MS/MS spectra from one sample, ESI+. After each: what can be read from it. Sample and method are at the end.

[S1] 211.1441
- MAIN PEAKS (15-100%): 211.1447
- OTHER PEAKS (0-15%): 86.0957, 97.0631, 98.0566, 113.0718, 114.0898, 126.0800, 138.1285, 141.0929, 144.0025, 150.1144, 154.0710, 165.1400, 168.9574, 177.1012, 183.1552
Composition C11H19N2O2+; not identified further. A better scan would help confirm this. Retention 5.3 min.

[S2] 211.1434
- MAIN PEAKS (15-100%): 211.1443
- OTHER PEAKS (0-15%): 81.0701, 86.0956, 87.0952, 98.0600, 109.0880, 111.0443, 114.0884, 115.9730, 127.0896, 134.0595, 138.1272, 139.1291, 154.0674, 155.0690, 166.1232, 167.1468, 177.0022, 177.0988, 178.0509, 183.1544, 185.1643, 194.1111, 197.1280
C11H19N2O2+; most likely C11H18N2O2 as [M+H]+. No structure assigned. Retention 5.3 min.

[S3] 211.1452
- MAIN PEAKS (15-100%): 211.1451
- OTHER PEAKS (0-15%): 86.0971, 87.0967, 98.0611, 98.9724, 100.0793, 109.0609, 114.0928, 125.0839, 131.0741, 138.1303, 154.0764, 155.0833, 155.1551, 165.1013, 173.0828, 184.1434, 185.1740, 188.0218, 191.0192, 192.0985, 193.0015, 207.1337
Tentative composition C11H19N2O2+. Retention 5.3 min.

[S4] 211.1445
- MAIN PEAKS (15-100%): 86.0970 [C5H12N+ (loss of C6H7NO2)], 211.1446 [C11H19N2O2+ precursor]
- OTHER PEAKS (0-15%): 98.0611 [C5H8NO+ (loss of C6H11NO)], 98.0974 [C6H12N+ (loss of C5H7NO2)], 99.0632, 109.1031, 114.0915 [C6H12NO+ (loss of C5H7NO)], 121.0840, 127.0062, 127.0762 [C7H11O2+ (loss of C4H8N2)], 143.9789, 154.0733 [C7H10N2O2+•], 155.0824 [C7H11N2O2+ (loss of C4H8)], 155.1579, 160.9263, 167.1591, 183.1477 [C10H19N2O+ (loss of CO)], 183.1696, 185.1573, 194.1158 [C11H16NO2+ (loss of NH3)], 196.0761
Likely Cyclo(proline-leucine), CC(C)CC1NC(=O)C2CCCN2C1=O or a close isomer (C11H18N2O2, [M+H]+). Likely class: Carboxylic acids and derivatives. Confidence 0.87. Retention 5.4 min.
Structure candidates for C11H18N2O2 [M+H]+, most likely first: 43% Cyclo(proline-leucine), CC(C)CC1NC(=O)C2CCCN2C1=O; 6% CCCCC1NC(=O)C2CCCN2C1=O; 51% something else

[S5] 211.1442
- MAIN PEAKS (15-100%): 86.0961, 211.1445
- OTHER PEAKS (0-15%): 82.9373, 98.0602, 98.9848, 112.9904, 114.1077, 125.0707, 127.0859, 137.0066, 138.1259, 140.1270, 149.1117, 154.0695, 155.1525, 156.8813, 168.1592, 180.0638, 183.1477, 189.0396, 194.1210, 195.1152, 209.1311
[M+H]+ of C11H18N2O2; a weak lead is Cyclo(proline-leucine), CC(C)CC1NC(=O)C2CCCN2C1=O or something close to it. Retention 5.4 min.

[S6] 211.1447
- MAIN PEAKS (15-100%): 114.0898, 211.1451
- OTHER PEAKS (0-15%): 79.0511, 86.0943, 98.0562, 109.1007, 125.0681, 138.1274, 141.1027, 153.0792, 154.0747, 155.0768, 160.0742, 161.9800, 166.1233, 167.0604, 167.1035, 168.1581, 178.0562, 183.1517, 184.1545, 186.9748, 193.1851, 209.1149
Tentative composition C11H19N2O2+. Retention 5.4 min.

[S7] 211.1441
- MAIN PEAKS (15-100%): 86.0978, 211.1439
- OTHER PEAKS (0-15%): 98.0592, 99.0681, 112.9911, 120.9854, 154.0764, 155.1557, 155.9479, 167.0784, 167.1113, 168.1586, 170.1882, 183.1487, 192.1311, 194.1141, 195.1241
Composition C11H19N2O2+; not identified further. Retention 5.4 min.

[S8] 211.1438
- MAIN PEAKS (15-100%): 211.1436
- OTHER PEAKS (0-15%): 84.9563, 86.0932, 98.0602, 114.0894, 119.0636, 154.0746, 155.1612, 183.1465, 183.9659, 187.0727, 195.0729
Composition C11H19N2O2+; not identified further. Retention 5.4 min.

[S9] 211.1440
- MAIN PEAKS (15-100%): 86.0960 [C5H12N+ (loss of C6H7NO2)], 154.0729 [C7H10N2O2+•], 211.1425 [C11H19N2O2+ precursor]
- OTHER PEAKS (0-15%): 80.9439, 98.0594 [C5H8NO+ (loss of C6H11NO)], 99.1174 [C7H15+ (loss of C4H4N2O2)], 100.0681, 127.0796, 131.9306, 136.9912, 137.0698 [C7H9N2O+ (loss of C4H10O)], 138.1273 [C9H16N+ (loss of C2H3NO2)], 150.9919, 151.1478, 155.1528 [C9H19N2+ (loss of C2O2)], 157.0185, 167.1582, 168.1406, 183.1501 [C10H19N2O+ (loss of CO)], 184.1619, 192.1195
[M+H]+ of C11H18N2O2; a weak lead is Cyclo(proline-leucine), CC(C)CC1NC(=O)C2CCCN2C1=O or something close to it. Likely class: Carboxylic acids and derivatives. Confidence 0.63. Retention 5.4 min.
Structure candidates for C11H18N2O2 [M+H]+, most likely first: 43% Cyclo(proline-leucine), CC(C)CC1NC(=O)C2CCCN2C1=O; 8% CCCCC1NC(=O)C2CCCN2C1=O; 49% something else

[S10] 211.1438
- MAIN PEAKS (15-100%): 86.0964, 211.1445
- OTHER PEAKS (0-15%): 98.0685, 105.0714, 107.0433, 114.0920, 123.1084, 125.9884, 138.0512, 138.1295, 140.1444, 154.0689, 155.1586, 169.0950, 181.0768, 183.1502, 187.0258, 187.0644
[M+H]+ of C11H18N2O2; a weak lead is Cyclo(proline-leucine), CC(C)CC1NC(=O)C2CCCN2C1=O or something close to it. Retention 5.5 min.

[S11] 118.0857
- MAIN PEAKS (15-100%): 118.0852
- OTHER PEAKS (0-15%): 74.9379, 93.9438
Tentative composition C5H12NO2+. Retention 5.5 min.

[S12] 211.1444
- MAIN PEAKS (15-100%): 86.0956 [C5H12N+ (loss of C6H7NO2)], 211.1429 [C11H19N2O2+ precursor]
- OTHER PEAKS (0-15%): 87.1024, 98.0541, 121.9929, 154.0746 [C7H10N2O2+•], 155.0788, 168.1352, 172.0871, 185.1626, 189.0844, 194.1230, 209.1167
C11H19N2O2+; most likely C11H18N2O2 as [M+H]+. No structure assigned. Confidence 0.81. Retention 5.5 min.

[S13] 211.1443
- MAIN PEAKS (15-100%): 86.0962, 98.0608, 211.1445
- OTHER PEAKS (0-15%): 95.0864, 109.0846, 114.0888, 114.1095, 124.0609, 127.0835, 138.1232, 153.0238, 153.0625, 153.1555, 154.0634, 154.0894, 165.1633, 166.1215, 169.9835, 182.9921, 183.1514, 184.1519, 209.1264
C11H19N2O2+; most likely C11H18N2O2 as [M+H]+. No structure assigned. Retention 5.5 min.

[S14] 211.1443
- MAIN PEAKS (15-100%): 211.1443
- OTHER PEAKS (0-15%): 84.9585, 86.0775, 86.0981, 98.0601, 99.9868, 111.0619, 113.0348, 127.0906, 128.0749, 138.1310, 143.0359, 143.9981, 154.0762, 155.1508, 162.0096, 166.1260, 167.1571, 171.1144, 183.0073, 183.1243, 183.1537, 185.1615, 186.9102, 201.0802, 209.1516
C11H19N2O2+; most likely C11H18N2O2 as [M+H]+. No structure assigned. Retention 5.5 min.

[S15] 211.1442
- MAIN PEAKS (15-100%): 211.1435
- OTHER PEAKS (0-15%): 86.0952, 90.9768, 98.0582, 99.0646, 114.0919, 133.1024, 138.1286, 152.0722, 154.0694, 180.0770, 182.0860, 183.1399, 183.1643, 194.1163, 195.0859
C11H19N2O2+; most likely C11H18N2O2 as [M+H]+. No structure assigned. Retention 5.6 min.

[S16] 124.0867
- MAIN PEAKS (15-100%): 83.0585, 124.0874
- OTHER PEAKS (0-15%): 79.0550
Composition C6H10N3+; not identified further. A better scan would help confirm this. Retention 5.6 min.

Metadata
Species named by the depositors: Homo sapiens
MS platform: maXis
Material: culture supernatant
Setting: anaerobic
Method: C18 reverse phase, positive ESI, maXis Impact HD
Strain: Bifidobacterium angulatum F16 22
Extract: SPE, 100% methanol elution
Medium: tryptic soy broth
Project: HMP cultures full set
